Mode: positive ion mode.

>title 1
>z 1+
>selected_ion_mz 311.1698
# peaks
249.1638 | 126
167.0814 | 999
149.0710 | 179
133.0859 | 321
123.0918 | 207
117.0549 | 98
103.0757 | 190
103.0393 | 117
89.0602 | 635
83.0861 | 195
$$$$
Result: Tentative composition C13H27O8+. Some main peaks are unassigned, so the spectrum may be mixed. RT = 2.0 min

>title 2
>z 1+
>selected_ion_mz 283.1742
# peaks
214.0618 | 142
207.1126 | 173
193.1000 | 131
167.0838 | 141
149.0709 | 549
135.0570 | 95
133.0859 | 476
103.0757 | 185 [C5H11O2+ loss of C7H16O5]
101.0600 | 331 [C5H9O2+ loss of C7H18O5]
89.0602 | 999 [C4H9O2+ loss of C8H18O5]
$$$$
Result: Tentatively Hexaethylene glycol, OCCOCCOCCOCCOCCOCCO (C12H26O7, [M+H]+). RT = 2.1 min.
Structure candidates for C12H26O7 [M+H]+, most likely first: Hexaethylene glycol, OCCOCCOCCOCCOCCOCCO 0.63; something else 0.37

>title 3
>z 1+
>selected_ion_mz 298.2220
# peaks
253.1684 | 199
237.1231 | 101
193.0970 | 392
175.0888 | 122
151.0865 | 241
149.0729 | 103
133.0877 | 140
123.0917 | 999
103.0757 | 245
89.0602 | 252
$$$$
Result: Low-mass fragments fit 89.0602 C4H9O2+. Possible markers: 89.0602 (polyethylene glycol unit). RT = 2.0 min

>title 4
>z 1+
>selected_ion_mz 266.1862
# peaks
266.1858 | 848 [precursor]
223.1180 | 385
195.1227 | 959
193.0999 | 778 [C10H13N2O2+ loss of C4H11N]
149.0729 | 352 [C8H9N2O+ loss of C6H15NO]
133.0876 | 682
103.0767 | 433 [C5H11O2+ loss of C9H13N3]
89.0601 | 999
87.0454 | 305 [C4H7O2+ loss of C10H17N3]
75.1003 | 394
$$$$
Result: Composition C14H24N3O2+; not identified further. A better scan would help confirm this. RT = 2.0 min

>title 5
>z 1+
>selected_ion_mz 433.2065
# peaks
433.2063 | 302 [precursor]
389.1799 | 75 [C18H29O9+ loss of C2H4O]
217.1067 | 139 [C10H17O5+]
173.0807 | 205
156.0735 | 107
155.0701 | 999
129.0546 | 47 [C6H9O3+]
127.0754 | 49 [C7H11O2+]
111.0442 | 151 [C6H7O2+]
83.0496 | 77 [C5H7O+]
$$$$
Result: Tentatively 1,4,7,14,17,20-hexaoxacyclohexacosane-8,13,21,26-tetrone, O=C1CCCCC(=O)OCCOCCOC(=O)CCCCC(=O)OCCOCCO1 (C20H32O10, [M+H]+). Class: Carboxylic acids and derivatives. RT = 2.0 min.
Structure candidates for C20H32O10 [M+H]+, most likely first: 1,4,7,14,17,20-hexaoxacyclohexacosane-8,13,21,26-tetrone, O=C1CCCCC(=O)OCCOCCOC(=O)CCCCC(=O)OCCOCCO1 0.67; something else 0.33

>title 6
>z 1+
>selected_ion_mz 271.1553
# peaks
271.1552 | 138 [precursor]
256.1442 | 108
201.0762 | 139 [C10H9N4O+ loss of C5H10]
163.0277 | 72
149.0728 | 59 [C8H9N2O+ loss of C7H10N2]
124.0967 | 90
124.0757 | 86 [C7H10NO+ loss of C8H9N3]
123.0917 | 999 [C7H11N2+ loss of C8H8N2O]
103.0757 | 103
89.0611 | 79
$$$$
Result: Tentative composition C15H19N4O+. RT = 2.1 min.
Structure candidates for C15H18N4O [M+H]+, most likely first: 1,3-bis(5-amino-2-methylphenyl)urea, Cc1ccc(N)cc1NC(=O)Nc1cc(N)ccc1C 0.23; 1,3-bis(3-amino-4-methylphenyl)urea, Cc1ccc(NC(=O)Nc2ccc(C)c(N)c2)cc1N 0.07; something else 0.70

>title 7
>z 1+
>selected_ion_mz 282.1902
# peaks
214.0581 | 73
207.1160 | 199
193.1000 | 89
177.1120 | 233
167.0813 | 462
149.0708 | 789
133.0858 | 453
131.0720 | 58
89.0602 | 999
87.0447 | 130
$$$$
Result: Candidate ion formulas, none certain: C12H28NO6+ (score 0.53, explains 75%). The first would be C12H24O6 as [M+NH4]+. Under C12H28NO6+: fragments: 177.1120 C8H17O4+, 131.0720 C6H11O3+, 89.0602 C4H9O2+, 87.0447 C4H7O2+. RT = 2.0 min

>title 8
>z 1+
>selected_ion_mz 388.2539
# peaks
371.2269 | 241 [C16H35O9+ loss of NH3]
217.1068 | 178
177.1120 | 199 [C8H17O4+]
173.0806 | 295
156.0735 | 69
155.0702 | 999
133.0859 | 652
111.0443 | 148 [C6H7O2+]
89.0602 | 934 [C4H9O2+]
83.0497 | 78 [C5H7O+]
$$$$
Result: Tentatively Octaethylene glycol, OCCOCCOCCOCCOCCOCCOCCOCCO (C16H34O9, [M+NH4]+). Class: Organooxygen compounds. RT = 2.0 min.
Structure candidates for C16H34O9 [M+NH4]+, most likely first: Octaethylene glycol, OCCOCCOCCOCCOCCOCCOCCOCCO 0.54; something else 0.46

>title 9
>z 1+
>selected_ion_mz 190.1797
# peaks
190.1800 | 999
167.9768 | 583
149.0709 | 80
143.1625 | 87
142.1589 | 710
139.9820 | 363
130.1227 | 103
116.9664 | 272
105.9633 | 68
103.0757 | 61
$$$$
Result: Ion C10H24NO2+, likely [M+H]+ of C10H23NO2; structure open. RT = 2.1 min

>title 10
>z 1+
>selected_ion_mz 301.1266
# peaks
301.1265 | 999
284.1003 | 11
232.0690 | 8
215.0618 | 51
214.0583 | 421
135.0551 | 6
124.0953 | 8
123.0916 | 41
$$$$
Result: Composition C12H22NaO7+; not identified further. This ion alone may not settle the call. RT = 2.0 min

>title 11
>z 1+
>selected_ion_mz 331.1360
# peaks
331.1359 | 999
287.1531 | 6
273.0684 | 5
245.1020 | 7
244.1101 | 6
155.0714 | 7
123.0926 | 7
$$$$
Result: Composition C13H24NaO8+; not identified further. This ion alone may not settle the call. RT = 2.0 min

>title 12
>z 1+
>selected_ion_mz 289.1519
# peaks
289.1521 | 999 [precursor]
237.9118 | 9
210.9238 | 10
189.0633 | 140 [C8H10N2NaO2+ loss of C6H12O]
179.0016 | 12
158.1198 | 35 [C8H16NO2+ loss of C6H6NNaO]
146.0786 | 40
145.0735 | 406 [C7H10N2Na+ loss of C7H12O3]
111.0451 | 9
90.9778 | 15
$$$$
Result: Tentative composition C14H22N2NaO3+. RT = 2.0 min

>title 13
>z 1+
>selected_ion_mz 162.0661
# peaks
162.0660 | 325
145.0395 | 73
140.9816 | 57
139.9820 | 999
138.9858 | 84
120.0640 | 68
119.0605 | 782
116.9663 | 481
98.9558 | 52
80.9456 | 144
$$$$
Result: Ion C8H8N3O+, likely [M+H]+ of C8H7N3O; structure open. Some main peaks are unassigned, so the spectrum may be mixed. RT = 2.0 min

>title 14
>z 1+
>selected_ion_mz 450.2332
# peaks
434.2102 | 252
433.2064 | 939 [C20H33O10+ loss of NH3]
389.1791 | 109 [C18H29O9+ loss of C2H7NO]
217.1069 | 171 [C10H17O5+]
173.0806 | 191
156.0756 | 91
155.0701 | 999
127.0769 | 46 [C7H11O2+]
111.0443 | 124 [C6H7O2+]
83.0504 | 43 [C5H7O+]
$$$$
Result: [M+NH4]+ of C20H32O10, probably 1,4,7,14,17,20-hexaoxacyclohexacosane-8,13,21,26-tetrone, O=C1CCCCC(=O)OCCOCCOC(=O)CCCCC(=O)OCCOCCO1. RT = 1.9 min.
Structure candidates for C20H32O10 [M+NH4]+, most likely first: 1,4,7,14,17,20-hexaoxacyclohexacosane-8,13,21,26-tetrone, O=C1CCCCC(=O)OCCOCCOC(=O)CCCCC(=O)OCCOCCO1 0.74; something else 0.26

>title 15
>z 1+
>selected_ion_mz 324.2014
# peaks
261.1332 | 820 [C12H21O6+ loss of C2H9NO]
217.1067 | 999
173.0833 | 904
155.0723 | 592
117.0562 | 469 [C5H9O3+]
111.0443 | 397 [C6H7O2+]
103.0404 | 711 [C4H7O3+]
89.0602 | 631 [C4H9O2+]
88.0761 | 645
87.0444 | 516 [C4H7O2+]
$$$$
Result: Composition C14H30NO7+; not identified further. RT = 2.1 min

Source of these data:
Source: Homo sapiens
Mass spectrometer: Q Exactive
Study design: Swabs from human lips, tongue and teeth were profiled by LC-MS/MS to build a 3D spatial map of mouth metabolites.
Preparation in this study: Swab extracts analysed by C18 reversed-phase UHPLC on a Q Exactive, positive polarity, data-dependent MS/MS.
Method: C18 RP-UHPLC, Q Exactive, positive mode
Material: mouth swab
Project: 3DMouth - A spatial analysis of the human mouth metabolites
